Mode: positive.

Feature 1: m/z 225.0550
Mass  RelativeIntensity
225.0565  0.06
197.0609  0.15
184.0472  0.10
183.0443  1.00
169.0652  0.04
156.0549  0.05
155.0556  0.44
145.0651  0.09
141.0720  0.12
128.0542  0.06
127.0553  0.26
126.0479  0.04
Ion formula probably C14H9O3+. Elutes at 290 s.
Possible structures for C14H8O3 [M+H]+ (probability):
CC(=O)c1oc2c3c(O)c4ccccc4c2c13: 0.11
O=C1COc2c1ccc1oc3cccc-3cc21: 0.04
something else: 0.85
Assigned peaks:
127.0553 C10H7+ (C4H2O3 lost)
169.0652 C12H9O+ (C2O2 lost)
183.0443 C12H7O2+ (C2H2O lost)
197.0609 C13H9O2+ (CO lost)
225.0565 precursor

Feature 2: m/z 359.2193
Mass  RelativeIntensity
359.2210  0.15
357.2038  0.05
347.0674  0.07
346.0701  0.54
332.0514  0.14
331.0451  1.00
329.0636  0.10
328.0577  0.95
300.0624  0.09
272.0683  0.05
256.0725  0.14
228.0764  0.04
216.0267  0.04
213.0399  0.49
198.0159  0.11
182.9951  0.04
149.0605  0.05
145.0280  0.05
Ion formula C20H32NaO4+; adduct and structure open. Another ion of the same compound would help confirm this. Some main peaks are unassigned, so the spectrum may be mixed. Elutes at 297 s.

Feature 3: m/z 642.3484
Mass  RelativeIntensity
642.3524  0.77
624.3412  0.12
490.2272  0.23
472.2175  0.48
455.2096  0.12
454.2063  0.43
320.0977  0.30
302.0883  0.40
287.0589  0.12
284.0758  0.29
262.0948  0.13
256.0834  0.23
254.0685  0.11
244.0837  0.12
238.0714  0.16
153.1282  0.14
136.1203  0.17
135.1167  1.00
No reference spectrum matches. No formula scored well. Low-mass fragments fit 153.1282 C10H17O+, 135.1167 C10H15+. Elutes at 303 s.

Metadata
Source given for the study: food metagenome
Mass spectrometer: maXis
Preparation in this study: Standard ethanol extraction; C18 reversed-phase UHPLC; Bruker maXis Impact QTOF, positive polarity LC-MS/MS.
Material: dried oregano
Extract: ethanol
Method: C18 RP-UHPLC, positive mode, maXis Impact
Dataset: GFOP - Food - Plate20 fruit/veg
